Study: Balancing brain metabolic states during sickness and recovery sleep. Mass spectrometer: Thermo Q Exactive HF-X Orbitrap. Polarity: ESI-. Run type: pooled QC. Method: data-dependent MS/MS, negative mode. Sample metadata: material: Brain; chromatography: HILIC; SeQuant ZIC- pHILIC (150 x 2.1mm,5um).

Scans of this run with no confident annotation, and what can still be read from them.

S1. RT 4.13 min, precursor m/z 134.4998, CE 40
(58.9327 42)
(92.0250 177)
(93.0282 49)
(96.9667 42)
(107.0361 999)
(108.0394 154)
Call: Unassigned. The spectrum may be mixed.

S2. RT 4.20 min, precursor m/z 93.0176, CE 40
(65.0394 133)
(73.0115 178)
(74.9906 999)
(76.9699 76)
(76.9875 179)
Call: No annotation. The spectrum may be mixed.

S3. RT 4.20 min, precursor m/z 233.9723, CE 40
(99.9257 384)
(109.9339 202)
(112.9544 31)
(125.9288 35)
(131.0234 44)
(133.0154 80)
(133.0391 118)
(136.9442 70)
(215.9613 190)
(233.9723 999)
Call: Reads as inorganic or metal-containing ion. Estimated probability 0.80.

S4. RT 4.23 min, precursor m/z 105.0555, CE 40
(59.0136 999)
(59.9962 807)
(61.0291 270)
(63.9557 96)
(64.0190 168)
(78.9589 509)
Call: Tentatively Diethylene glycol, OCCOCCO or a related isomer (C4H10O3, [M-H]-).

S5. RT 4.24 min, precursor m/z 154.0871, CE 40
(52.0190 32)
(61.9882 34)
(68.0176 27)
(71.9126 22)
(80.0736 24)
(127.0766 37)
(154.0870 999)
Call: Composition C8H12NO2-; not identified further.

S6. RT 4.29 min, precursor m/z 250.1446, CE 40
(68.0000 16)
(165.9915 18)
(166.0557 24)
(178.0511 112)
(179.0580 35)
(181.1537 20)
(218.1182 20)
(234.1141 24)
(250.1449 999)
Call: Ion C14H20NO3-, likely [M-H]- of C14H21NO3; structure open. Estimated probability 0.88.
Peak formulas, by exact mass: 250.1449 C14H20NO3- (precursor); 234.1141 C13H16NO3- (loss of CH4); 218.1182 C13H16NO2- (loss of CH4O); 179.0580 C9H9NO3-•; 178.0511 C9H8NO3- (loss of C5H12)

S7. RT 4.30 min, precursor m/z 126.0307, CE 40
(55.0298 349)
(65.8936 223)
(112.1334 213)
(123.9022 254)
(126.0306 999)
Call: Ion C4H4N3O2-, likely [M-H]- of C4H5N3O2; structure open.

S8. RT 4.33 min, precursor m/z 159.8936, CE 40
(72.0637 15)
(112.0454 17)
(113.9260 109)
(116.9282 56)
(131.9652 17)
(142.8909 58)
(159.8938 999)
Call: Reads as inorganic or metal-containing ion. Estimated probability 0.80.
